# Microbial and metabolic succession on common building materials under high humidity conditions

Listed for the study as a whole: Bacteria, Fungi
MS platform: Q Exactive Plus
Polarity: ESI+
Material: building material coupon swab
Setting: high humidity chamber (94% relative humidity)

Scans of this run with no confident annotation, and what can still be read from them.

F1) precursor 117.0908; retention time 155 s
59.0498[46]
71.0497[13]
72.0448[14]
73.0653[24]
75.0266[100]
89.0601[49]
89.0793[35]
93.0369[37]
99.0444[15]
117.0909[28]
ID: Ion C6H13O2+, likely [M+H]+ of C6H12O2; structure open. Much of the strong signal is not assigned to this ion.

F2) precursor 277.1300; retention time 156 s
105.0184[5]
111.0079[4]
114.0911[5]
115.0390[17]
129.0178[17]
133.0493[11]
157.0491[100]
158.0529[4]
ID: Small ions: 115.0390 C5H7O3+, 105.0184 C3H5O4+.

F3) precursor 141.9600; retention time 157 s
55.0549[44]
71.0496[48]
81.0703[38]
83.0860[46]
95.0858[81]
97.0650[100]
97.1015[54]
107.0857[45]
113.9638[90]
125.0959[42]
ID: Unassigned.

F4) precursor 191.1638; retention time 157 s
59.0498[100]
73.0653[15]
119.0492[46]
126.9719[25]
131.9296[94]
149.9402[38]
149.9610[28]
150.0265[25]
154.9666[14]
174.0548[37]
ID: Ion C10H23O3+, likely [M+H]+ of C10H22O3; structure open. Much of the strong signal is not assigned to this ion.

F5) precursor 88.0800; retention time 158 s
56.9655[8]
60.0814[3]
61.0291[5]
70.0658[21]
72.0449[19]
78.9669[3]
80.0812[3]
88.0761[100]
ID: No annotation.

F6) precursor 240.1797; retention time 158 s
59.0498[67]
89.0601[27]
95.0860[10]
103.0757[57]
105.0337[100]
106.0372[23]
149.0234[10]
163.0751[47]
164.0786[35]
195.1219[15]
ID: Composition C10H26NO5+; not identified further.

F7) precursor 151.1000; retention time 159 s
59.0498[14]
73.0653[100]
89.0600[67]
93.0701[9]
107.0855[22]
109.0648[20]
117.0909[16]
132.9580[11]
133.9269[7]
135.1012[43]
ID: Small ions: 107.0855 C8H11+, 93.0701 C7H9+.

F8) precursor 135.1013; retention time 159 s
73.0653[100] "C4H9O+ (*CCOCC)"
89.0600[19] "C4H9O2+ (loss of C2H6O)"
107.0494[5]
ID: Likely 2-(2-Ethoxyethoxy)ethanol, CCOCCOCCO (C6H14O3, [M+H]+). Class: Organooxygen compounds. (p = 0.80).
Structure candidates for C6H14O3 [M+H]+, most likely first: 2-(2-Ethoxyethoxy)ethanol, CCOCCOCCO 0.80 | something else 0.20

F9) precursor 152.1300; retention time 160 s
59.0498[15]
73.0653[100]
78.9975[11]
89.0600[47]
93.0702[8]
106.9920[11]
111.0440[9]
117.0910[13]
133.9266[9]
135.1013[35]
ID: Small ions: 93.0702 C7H9+.

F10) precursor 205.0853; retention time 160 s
57.0706[8] "C4H9+"
87.0445[17] "C4H7O2+"
128.9508[7]
141.9583[7]
146.0601[8]
149.0229[100] "C8H5O3+ (loss of C4H8)"
163.9398[27]
181.9503[7]
188.0707[9]
ID: [M+H-H2O]+ of C12H14O4; a weak lead is Monobutyl phthalate, CCCCOC(=O)c1ccccc1C(=O)O or something close to it. Class: Benzene and substituted derivatives. (p = 0.66).
Structure candidates for C12H14O4 [M+H-H2O]+, most likely first: Monobutyl phthalate, CCCCOC(=O)c1ccccc1C(=O)O 0.30 | something else 0.70

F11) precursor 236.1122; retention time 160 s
57.0341[7] "C3H5O+"
57.0704[9] "C4H9+"
90.9479[7]
101.0596[7] "C5H9O2+"
113.9637[11]
148.8093[7]
159.0647[100] "C7H11O4+ (loss of C2H7NO2)"
162.9697[9]
189.0204[10]
ID: Likely triacetin, CC(=O)OCC(COC(C)=O)OC(C)=O (C9H14O6, [M+NH4]+). (p = 0.73).
Structure candidates for C9H14O6 [M+NH4]+, most likely first: triacetin, CC(=O)OCC(COC(C)=O)OC(C)=O 0.73 | 1,1-diacetyloxypropan-2-yl acetate, CC(=O)OC(C)C(OC(C)=O)OC(C)=O 0.08 | something else 0.19

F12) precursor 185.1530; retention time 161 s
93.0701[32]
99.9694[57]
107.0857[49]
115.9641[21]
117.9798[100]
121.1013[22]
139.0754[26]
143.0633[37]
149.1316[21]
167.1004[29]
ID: Ion C11H21O2+, likely [M+H]+ of C11H20O2; structure open. Much of the strong signal is not assigned to this ion.

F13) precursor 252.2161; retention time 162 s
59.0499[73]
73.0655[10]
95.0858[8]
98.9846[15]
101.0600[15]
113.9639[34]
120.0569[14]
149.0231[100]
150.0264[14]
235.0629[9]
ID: No annotation.

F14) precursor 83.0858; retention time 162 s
55.0549[100] "C4H7+ (loss of C2H4)"
55.9634[9]
ID: Ion C6H11+, likely [M+H-H2O]+ of C6H12O; structure open. A better scan would help confirm this. (p = 0.82).
Structure candidates for C6H12O [M+H-H2O]+, most likely first: 3-Hexen-1-ol, CCC=CCCO 0.19 | 1-hexen-3-ol, C=CC(O)CCC 0.08 | Cyclohexanol, OC1CCCCC1 0.05 | 3-Methyl-1-penten-3-ol, C=CC(C)(O)CC 0.03 | something else 0.65

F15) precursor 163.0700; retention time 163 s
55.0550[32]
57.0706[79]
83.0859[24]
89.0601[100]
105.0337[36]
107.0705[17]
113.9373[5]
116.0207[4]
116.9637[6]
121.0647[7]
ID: Small ions: 107.0705 C4H11O3+, 89.0601 C4H9O2+. Commonly read as 89.0601 (polyethylene glycol unit), though other structures fit.
